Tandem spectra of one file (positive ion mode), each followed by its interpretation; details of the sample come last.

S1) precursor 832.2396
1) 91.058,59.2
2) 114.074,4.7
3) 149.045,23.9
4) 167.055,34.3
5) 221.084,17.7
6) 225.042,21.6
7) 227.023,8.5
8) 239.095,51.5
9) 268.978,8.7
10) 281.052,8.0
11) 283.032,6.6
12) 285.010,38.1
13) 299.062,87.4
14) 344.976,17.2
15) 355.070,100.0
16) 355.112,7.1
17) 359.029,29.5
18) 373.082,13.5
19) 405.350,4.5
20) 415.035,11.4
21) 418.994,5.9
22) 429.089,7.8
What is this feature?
Reads as siloxane background ion. Observed at 717 s.

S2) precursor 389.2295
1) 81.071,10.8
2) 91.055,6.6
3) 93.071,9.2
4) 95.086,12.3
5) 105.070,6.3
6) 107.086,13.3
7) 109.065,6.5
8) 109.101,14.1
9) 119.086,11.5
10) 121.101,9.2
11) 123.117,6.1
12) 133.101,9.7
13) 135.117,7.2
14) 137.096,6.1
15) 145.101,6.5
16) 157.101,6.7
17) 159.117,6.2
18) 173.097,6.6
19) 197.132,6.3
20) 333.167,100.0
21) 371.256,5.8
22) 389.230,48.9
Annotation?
Ion C21H34NaO5+, likely [M+Na]+ of C21H34O5; structure open. Observed at 642 s.
Peak formulas, by exact mass: m/z 81.071 C6H9+; m/z 91.055 C7H7+; m/z 93.071 C7H9+; m/z 95.086 C7H11+; m/z 105.070 C8H9+; m/z 107.086 C8H11+; m/z 109.065 C7H9O+; m/z 109.101 C8H13+; m/z 119.086 C9H11+; m/z 121.101 C9H13+; m/z 123.117 C9H15+; m/z 135.117 C10H15+; m/z 137.096 C9H13O+; m/z 157.101 C12H13+; m/z 159.117 C12H15+; m/z 173.097 C12H13O+; m/z 197.132 C15H17+; m/z 333.167 C17H26NaO5+ (C4H8 lost); m/z 389.230 C21H34NaO5+ (precursor)

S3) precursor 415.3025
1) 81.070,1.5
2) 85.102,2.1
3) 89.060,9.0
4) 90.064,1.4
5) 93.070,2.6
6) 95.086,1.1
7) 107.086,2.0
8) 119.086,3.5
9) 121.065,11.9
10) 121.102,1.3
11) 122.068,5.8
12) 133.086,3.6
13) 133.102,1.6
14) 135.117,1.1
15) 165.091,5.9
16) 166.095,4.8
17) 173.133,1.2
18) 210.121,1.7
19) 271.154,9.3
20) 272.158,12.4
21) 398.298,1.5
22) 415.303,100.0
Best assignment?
Ion formula C21H44NaO6+; adduct and structure open. Another ion of the same compound would help confirm this. Observed at 638 s.
Peak formulas, by exact mass: m/z 81.070 C6H9+; m/z 85.102 C6H13+; m/z 93.070 C7H9+; m/z 95.086 C7H11+; m/z 107.086 C8H11+; m/z 119.086 C9H11+; m/z 121.065 C8H9O+; m/z 121.102 C9H13+; m/z 135.117 C10H15+; m/z 165.091 C10H13O2+; m/z 173.133 C13H17+; m/z 415.303 C21H44NaO6+ (precursor)

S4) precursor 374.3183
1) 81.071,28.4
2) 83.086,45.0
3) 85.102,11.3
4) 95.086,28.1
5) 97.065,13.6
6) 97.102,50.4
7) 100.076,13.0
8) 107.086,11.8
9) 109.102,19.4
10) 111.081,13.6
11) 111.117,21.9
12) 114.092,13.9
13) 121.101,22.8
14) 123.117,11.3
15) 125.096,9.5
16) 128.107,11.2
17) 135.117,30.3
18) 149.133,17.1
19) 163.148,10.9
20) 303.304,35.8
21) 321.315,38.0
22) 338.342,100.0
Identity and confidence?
Mass differences fit HCl to 338.342. Small ions: 163.148 C12H19+, 149.133 C11H17+, 135.117 C10H15+, 128.107 C7H14NO+, 125.096 C8H13O+, 123.117 C9H15+, 121.101 C9H13+, 114.092 C6H12NO+, 111.117 C8H15+, 111.081 C7H11O+, 109.102 C8H13+, 107.086 C8H11+, 100.076 C5H10NO+, 97.102 C7H13+, 97.065 C6H9O+, 95.086 C7H11+, 85.102 C6H13+, 83.086 C6H11+, 81.071 C6H9+. No confident formula. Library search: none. Observed at 735 s.

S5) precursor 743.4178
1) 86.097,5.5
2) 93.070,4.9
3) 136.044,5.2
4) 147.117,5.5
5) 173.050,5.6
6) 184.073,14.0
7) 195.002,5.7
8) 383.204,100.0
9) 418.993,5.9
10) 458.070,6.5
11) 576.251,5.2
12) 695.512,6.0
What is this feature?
Ion C36H64NaO14+, likely [2M+Na]+ of C18H32O7; structure open. Another ion of the same compound would help confirm this. Observed at 632 s.
Peak formulas, by exact mass: m/z 93.070 C7H9+; m/z 147.117 C11H15+; m/z 184.073 C9H12O4+•; m/z 383.204 C18H32NaO7+

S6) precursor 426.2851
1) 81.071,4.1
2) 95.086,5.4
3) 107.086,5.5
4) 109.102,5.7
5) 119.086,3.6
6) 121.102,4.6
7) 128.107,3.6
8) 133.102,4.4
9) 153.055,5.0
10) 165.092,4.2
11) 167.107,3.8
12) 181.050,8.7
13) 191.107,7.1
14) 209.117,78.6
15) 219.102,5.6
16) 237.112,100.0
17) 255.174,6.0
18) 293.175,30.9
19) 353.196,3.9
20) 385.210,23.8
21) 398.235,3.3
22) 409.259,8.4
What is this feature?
Ion C23H40NO6+, likely [M+NH4]+ of C23H36O6; structure open. Observed at 631 s.
Peak formulas, by exact mass: m/z 81.071 C6H9+; m/z 95.086 C7H11+; m/z 107.086 C8H11+; m/z 109.102 C8H13+; m/z 121.102 C9H13+; m/z 153.055 C8H9O3+; m/z 165.092 C10H13O2+; m/z 181.050 C9H9O4+; m/z 191.107 C12H15O2+; m/z 209.117 C12H17O3+; m/z 219.102 C13H15O3+; m/z 237.112 C13H17O4+; m/z 293.175 C17H25O4+; m/z 409.259 C23H37O6+ (NH3 lost)

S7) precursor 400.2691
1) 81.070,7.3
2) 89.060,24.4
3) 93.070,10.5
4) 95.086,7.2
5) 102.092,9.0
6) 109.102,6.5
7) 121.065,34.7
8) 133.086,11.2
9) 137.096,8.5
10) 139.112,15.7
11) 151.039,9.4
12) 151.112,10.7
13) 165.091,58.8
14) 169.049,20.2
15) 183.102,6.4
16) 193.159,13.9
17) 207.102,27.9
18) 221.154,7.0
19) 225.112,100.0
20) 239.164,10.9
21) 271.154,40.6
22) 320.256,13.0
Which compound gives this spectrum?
Ion C21H38NO6+, likely [M+NH4]+ of C21H34O6; structure open. Observed at 629 s.
Peak formulas, by exact mass: m/z 81.070 C6H9+; m/z 93.070 C7H9+; m/z 95.086 C7H11+; m/z 109.102 C8H13+; m/z 121.065 C8H9O+; m/z 137.096 C9H13O+; m/z 139.112 C9H15O+; m/z 151.039 C8H7O3+; m/z 151.112 C10H15O+; m/z 165.091 C10H13O2+; m/z 169.049 C8H9O4+; m/z 183.102 C10H15O3+; m/z 193.159 C13H21O+; m/z 207.102 C12H15O3+; m/z 221.154 C14H21O2+; m/z 225.112 C12H17O4+

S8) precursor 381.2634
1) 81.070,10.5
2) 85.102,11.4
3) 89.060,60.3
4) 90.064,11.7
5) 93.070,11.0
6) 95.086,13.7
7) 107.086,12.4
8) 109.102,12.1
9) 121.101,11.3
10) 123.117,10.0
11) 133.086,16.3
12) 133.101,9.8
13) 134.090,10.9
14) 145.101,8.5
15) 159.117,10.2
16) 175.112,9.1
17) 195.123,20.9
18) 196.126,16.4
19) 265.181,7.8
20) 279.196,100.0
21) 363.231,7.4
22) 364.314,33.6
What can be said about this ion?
Ion C22H37O5+, likely [M+H]+ of C22H36O5; structure open. Observed at 654 s.
Peak formulas, by exact mass: m/z 81.070 C6H9+; m/z 85.102 C6H13+; m/z 93.070 C7H9+; m/z 95.086 C7H11+; m/z 107.086 C8H11+; m/z 109.102 C8H13+; m/z 121.101 C9H13+; m/z 123.117 C9H15+; m/z 159.117 C12H15+; m/z 175.112 C12H15O+; m/z 195.123 C8H19O5+; m/z 196.126 C15H16+•; m/z 265.181 C16H25O3+; m/z 279.196 C17H27O3+

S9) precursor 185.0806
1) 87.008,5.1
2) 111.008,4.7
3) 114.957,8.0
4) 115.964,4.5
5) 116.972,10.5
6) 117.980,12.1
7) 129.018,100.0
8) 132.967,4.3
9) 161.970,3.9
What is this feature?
Ion formula probably C9H13O4+. This spectrum alone may not be enough to confirm it. Observed at 646 s.
Peak formulas, by exact mass: m/z 87.008 C3H3O3+ (C6H10O lost); m/z 111.008 C5H3O3+ (C4H10O lost); m/z 129.018 C5H5O4+ (C4H8 lost)

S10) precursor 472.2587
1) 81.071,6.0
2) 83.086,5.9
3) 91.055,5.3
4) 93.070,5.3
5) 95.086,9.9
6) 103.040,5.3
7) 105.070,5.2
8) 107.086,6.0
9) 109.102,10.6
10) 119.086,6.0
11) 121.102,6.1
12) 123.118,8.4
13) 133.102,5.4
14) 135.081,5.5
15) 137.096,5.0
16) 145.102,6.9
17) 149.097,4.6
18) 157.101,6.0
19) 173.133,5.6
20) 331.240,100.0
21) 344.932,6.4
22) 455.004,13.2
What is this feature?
Mass differences fit C2H8NO4P to 331.240. Small ions: 173.133 C13H17+, 157.101 C12H13+, 137.096 C9H13O+, 135.081 C9H11O+, 123.118 C9H15+, 121.102 C9H13+, 119.086 C9H11+, 109.102 C8H13+, 107.086 C8H11+, 105.070 C8H9+, 103.040 C4H7O3+, 95.086 C7H11+, 93.070 C7H9+, 91.055 C7H7+, 81.071 C6H9+. Tentative formulas, best first: C20H44NO7P2+ (85% of fragment height). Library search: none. Observed at 635 s.

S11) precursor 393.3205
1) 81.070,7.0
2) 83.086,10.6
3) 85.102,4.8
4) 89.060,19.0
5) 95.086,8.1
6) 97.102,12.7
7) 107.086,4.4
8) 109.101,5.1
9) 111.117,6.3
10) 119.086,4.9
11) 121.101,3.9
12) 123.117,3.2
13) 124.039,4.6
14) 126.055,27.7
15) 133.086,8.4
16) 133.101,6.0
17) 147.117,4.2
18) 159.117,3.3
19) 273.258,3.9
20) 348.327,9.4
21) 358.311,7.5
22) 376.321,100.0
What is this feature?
Ion formula C21H45O6+; adduct and structure open. A better scan would help confirm this. Observed at 638 s.

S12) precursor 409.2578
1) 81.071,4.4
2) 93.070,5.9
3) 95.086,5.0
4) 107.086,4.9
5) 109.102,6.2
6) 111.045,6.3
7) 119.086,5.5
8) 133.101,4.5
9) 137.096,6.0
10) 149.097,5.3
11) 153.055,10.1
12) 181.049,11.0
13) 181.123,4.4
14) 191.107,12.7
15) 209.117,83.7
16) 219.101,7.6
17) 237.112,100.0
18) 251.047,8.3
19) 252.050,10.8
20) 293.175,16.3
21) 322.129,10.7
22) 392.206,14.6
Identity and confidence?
Ion C23H37O6+, likely [M+H]+ of C23H36O6; structure open. Observed at 631 s.
Peak formulas, by exact mass: m/z 81.071 C6H9+; m/z 93.070 C7H9+; m/z 95.086 C7H11+; m/z 107.086 C8H11+; m/z 109.102 C8H13+; m/z 111.045 C6H7O2+; m/z 119.086 C9H11+; m/z 137.096 C9H13O+; m/z 149.097 C10H13O+; m/z 153.055 C8H9O3+; m/z 181.049 C9H9O4+; m/z 181.123 C11H17O2+; m/z 191.107 C12H15O2+; m/z 209.117 C12H17O3+; m/z 237.112 C13H17O4+; m/z 293.175 C17H25O4+

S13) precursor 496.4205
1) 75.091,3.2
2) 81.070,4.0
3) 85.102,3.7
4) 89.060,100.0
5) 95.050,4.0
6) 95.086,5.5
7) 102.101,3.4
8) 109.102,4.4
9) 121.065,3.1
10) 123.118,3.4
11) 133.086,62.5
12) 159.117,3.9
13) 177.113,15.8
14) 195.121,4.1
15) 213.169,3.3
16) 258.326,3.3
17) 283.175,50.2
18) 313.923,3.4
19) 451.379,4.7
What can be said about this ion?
Ion C26H58NO7+, likely [M+NH4]+ of C26H54O7; structure open. Likely class: Organooxygen compounds. Observed at 675 s.
Candidates for C26H54O7 [M+NH4]+, with the chance of each: 3,6,9,12,15,18-Hexaoxadotriacontan-1-ol, CCCCCCCCCCCCCCOCCOCCOCCOCCOCCOCCO: 0.30; CCCCCCCCCCCCC(C)OCCOCCOCCOCCOCCOCCO (in silico): 0.07; not listed: 0.63
Peak formulas, by exact mass: m/z 95.086 C7H11+; m/z 109.102 C8H13+

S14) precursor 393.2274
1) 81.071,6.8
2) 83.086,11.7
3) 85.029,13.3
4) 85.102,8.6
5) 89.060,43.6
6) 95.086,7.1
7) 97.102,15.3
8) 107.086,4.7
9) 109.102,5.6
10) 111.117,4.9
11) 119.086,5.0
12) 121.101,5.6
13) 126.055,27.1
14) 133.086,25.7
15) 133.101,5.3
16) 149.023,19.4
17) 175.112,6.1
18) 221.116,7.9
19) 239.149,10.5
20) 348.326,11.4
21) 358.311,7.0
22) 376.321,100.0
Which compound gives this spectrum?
Ion C22H33O6+, likely [M+H]+ of C22H32O6; structure open. Observed at 636 s.

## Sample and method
Source given for the study: environmental samples
Mass spectrometer: Q Exactive
Preparation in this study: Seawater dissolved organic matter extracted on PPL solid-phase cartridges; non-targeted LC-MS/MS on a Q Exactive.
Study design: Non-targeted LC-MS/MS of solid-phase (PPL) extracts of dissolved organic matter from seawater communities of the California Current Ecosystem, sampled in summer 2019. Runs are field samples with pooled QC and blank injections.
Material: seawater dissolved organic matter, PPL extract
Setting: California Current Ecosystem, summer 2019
Extract: PPL solid-phase extraction
Study: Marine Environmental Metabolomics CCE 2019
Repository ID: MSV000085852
